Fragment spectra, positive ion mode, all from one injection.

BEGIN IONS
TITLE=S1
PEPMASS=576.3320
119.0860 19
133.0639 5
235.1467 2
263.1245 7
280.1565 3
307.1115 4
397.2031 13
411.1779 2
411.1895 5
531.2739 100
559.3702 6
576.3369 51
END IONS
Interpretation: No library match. No formula scored well. Mass differences fit C2H7N to 531.2739. Low-mass fragments fit 119.0860 C9H11+. Retention 3.1 min.

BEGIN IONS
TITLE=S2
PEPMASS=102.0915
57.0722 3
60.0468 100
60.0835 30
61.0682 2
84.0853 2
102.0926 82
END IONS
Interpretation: Best ion formula, uncertain: C5H12NO+. Retention 3.1 min.

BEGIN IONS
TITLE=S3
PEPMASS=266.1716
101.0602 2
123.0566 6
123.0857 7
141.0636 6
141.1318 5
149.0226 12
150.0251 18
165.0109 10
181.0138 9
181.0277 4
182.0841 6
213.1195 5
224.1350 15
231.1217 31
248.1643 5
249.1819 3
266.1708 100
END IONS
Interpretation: Best ion formula, uncertain: C13H25NNaO3+. This ion alone may not settle the call. Retention 3.1 min.

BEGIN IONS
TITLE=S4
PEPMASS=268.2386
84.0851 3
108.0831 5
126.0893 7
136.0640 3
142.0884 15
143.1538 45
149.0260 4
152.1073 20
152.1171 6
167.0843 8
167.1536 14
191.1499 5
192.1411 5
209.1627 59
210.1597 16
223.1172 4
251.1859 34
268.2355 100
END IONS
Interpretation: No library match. No formula scored well. Low-mass fragments fit 167.1536 C10H19N2+, 152.1073 C9H14NO+, 143.1538 C8H19N2+. Retention 3.1 min.

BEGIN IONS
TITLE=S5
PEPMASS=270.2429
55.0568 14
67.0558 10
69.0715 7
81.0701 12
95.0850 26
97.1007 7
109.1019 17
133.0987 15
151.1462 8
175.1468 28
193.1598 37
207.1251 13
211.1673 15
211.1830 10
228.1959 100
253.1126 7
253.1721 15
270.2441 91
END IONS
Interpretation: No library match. No formula scored well. Mass differences fit C3H6 to 228.1959. Low-mass fragments fit 109.1019 C8H13+, 97.1007 C7H13+, 95.0850 C7H11+, 81.0701 C6H9+. Retention 3.1 min.

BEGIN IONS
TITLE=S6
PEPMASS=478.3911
88.1123 100 C5H14N+
168.0014 5
443.2346 3
478.3887 94 C29H52NO4+ (precursor)
END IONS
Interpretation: Best ion formula, uncertain: C29H52NO4+. Class: Steroids and steroid derivatives. Estimated probability 0.63. Retention 3.1 min.

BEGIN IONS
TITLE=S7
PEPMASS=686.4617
71.0859 3
149.0219 9
149.0289 4
167.0324 9
205.0907 5
221.1758 35 C11H25O4+
250.1784 19 C15H24NO2+
266.1735 15 C15H24NO3+
279.1553 38
301.1454 9
362.3033 24 C23H40NO2+
391.2791 89
406.2999 2
408.3126 100 C24H42NO4+
626.2399 15
651.3759 9
669.3391 32
END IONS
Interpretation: Best ion formula, uncertain: C40H64NO8+. This ion alone may not settle the call. Estimated probability 0.67. Retention 3.1 min.

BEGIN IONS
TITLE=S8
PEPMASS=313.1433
91.0545 75 C7H7+
95.0842 2
98.9779 2
149.0221 100 C8H5O3+
205.0851 30 C12H13O3+
239.0727 8
253.2516 7
255.1889 2
271.9357 3
281.2493 12
313.1445 48 C19H21O4+ (precursor)
END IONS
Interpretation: Best ion formula, uncertain: C19H21O4+. This ion alone may not settle the call. Estimated probability 0.68. Retention 3.1 min.

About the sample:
Run type: pooled QC
Method: positive mode QTOF lipidomics
Project: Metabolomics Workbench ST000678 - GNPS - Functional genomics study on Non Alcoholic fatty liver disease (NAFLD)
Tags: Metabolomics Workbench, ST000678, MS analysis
